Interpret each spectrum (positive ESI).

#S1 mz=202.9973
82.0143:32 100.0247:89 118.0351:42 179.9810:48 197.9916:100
Reads as magnesium adduct ion (MgC4H7N2O4S+). tR 54 s.

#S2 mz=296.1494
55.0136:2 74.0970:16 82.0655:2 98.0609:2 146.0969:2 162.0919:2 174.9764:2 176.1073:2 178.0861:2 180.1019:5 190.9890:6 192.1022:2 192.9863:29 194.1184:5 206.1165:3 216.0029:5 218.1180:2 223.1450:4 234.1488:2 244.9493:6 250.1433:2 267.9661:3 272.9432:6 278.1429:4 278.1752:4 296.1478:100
By mass alone: 146.0969 C10H12N+, 82.0655 C5H8N+, 74.0970 C4H12N+. tR 54 s.

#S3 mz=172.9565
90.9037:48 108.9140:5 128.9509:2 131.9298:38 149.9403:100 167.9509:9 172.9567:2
Reads as inorganic or metal-containing ion. tR 55 s.

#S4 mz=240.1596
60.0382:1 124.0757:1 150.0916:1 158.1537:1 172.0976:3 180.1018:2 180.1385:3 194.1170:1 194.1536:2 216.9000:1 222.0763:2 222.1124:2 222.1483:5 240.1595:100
The ion is C13H22NO3+. tR 55 s.

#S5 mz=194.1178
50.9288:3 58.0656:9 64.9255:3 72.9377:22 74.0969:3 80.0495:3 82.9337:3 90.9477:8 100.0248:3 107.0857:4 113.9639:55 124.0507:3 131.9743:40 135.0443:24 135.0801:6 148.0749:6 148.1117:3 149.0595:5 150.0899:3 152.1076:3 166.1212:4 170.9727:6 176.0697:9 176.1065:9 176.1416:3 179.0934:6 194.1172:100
Ion formula probably C11H16NO2+. tR 57 s.

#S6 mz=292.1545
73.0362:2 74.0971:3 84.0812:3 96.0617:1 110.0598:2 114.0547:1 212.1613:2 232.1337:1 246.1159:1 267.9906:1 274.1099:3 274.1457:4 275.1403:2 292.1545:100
Ion formula probably C16H22NO4+. tR 57 s.

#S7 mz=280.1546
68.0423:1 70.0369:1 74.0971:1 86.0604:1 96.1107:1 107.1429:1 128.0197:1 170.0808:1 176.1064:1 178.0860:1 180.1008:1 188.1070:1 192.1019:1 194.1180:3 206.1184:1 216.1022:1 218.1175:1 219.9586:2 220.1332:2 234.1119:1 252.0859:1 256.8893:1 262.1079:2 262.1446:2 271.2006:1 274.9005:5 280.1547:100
Ion formula probably C15H22NO4+. tR 57 s.

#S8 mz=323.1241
74.0970:57[C4H12N+] 119.1349:4 141.1866:4 161.0598:5[C10H9O2+] 182.7939:4 214.9572:7 216.1031:5[C13H14NO2+] 237.9709:11 255.9811:6 260.0916:6[C14H14NO4+ loss of CH5NO2] 277.0822:7[C13H13N2O5+ loss of C2H6O] 277.1167:14 279.1329:6 305.0764:8 305.1131:18[C15H17N2O5+ loss of H2O] 305.1478:7 323.1241:100[C15H19N2O6+ precursor]
The ion is C15H19N2O6+. This scan alone may not settle the call. tR 58 s.

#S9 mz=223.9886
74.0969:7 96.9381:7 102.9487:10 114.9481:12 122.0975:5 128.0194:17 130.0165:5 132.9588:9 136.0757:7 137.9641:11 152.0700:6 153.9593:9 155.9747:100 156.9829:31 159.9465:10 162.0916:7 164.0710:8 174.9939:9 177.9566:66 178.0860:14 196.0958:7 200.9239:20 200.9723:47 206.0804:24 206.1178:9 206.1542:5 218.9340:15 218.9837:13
Reads as inorganic or metal-containing ion. tR 58 s.

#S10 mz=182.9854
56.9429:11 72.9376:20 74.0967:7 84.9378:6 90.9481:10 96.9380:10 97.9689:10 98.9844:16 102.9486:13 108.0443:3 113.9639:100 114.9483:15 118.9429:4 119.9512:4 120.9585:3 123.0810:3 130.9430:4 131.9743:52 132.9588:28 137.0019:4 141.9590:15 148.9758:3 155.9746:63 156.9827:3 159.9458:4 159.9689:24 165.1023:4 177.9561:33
Reads as inorganic or metal-containing ion. tR 58 s.

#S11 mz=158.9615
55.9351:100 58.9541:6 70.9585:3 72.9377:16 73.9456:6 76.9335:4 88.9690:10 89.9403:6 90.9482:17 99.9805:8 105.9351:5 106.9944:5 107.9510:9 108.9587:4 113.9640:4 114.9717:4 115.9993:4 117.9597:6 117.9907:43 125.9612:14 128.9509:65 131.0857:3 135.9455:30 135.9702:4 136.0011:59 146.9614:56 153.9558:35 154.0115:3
Reads as inorganic or metal-containing ion. tR 59 s.

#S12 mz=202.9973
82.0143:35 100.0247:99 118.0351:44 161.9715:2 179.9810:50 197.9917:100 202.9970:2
Reads as magnesium adduct ion (MgC4H7N2O4S+). tR 59 s.

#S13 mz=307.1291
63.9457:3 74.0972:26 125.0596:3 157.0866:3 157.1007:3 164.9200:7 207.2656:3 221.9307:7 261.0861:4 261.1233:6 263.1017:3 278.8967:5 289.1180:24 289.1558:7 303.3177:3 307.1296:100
Ion formula probably C15H19N2O5+. This scan alone may not settle the call. tR 60 s.

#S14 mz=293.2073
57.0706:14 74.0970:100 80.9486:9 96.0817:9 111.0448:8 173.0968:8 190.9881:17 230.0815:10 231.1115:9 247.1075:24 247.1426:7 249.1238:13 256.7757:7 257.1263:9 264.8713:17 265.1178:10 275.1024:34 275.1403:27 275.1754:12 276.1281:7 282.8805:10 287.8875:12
By mass alone: 74.0970 C4H12N+. tR 60 s.

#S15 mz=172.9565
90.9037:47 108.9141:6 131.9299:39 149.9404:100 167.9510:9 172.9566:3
Reads as inorganic or metal-containing ion. tR 61 s.

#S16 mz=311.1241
69.0341:5[C4H5O+] 74.0970:5[C4H12N+] 86.0968:19[C5H12N+] 122.0583:5 138.0543:4 154.0510:5[C7H8NO3+] 159.0184:4 164.0706:5[C9H10NO2+] 176.0712:5[C10H10NO2+] 178.0099:4 181.0973:5[C9H13N2O2+] 219.1133:8[C12H15N2O2+ loss of C2H4O4] 221.2320:12 224.7725:5 237.0874:5[C11H13N2O4+ loss of C3H6O2] 237.1227:5 247.1091:10[C13H15N2O3+ loss of CH2O2 + H2O] 248.0910:6 249.1230:7[C13H17N2O3+ loss of CH2O3] 265.0786:4 265.1180:15[C13H17N2O4+ loss of CH2O2] 275.1026:13[C14H15N2O4+ loss of 2 H2O] 275.8912:5 276.0843:5 293.0781:11 293.1129:45 293.1482:7 311.1230:100[C14H19N2O6+ precursor]
Ion formula probably C14H19N2O6+. tR 61 s.

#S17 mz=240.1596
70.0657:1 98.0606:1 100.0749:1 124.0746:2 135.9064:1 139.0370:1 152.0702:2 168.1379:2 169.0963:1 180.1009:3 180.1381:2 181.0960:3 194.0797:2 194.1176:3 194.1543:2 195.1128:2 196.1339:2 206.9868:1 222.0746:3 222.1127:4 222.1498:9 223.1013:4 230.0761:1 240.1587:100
The ion is C13H22NO3+. tR 61 s.

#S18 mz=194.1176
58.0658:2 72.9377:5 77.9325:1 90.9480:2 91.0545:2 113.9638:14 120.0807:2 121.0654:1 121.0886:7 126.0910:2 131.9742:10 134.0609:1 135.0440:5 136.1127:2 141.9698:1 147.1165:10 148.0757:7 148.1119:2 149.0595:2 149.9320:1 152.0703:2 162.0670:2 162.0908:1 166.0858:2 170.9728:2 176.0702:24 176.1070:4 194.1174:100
Ion formula probably C11H16NO2+. tR 63 s.

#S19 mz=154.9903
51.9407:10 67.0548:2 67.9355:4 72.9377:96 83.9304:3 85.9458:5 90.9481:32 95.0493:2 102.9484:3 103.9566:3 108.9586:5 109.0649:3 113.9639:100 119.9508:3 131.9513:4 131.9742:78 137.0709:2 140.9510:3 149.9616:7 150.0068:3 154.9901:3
Reads as inorganic or metal-containing ion. tR 63 s.

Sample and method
Source given for the study: environmental samples
Acquired on: Q Exactive
Preparation in this study: PPL solid-phase extraction of seawater DOM; stored at -80 C for two months; untargeted LC-MS/MS in positive mode on Q Exactive.
Setting: shipboard incubation experiment
Method: LC-MS/MS positive mode, Q Exactive
Material: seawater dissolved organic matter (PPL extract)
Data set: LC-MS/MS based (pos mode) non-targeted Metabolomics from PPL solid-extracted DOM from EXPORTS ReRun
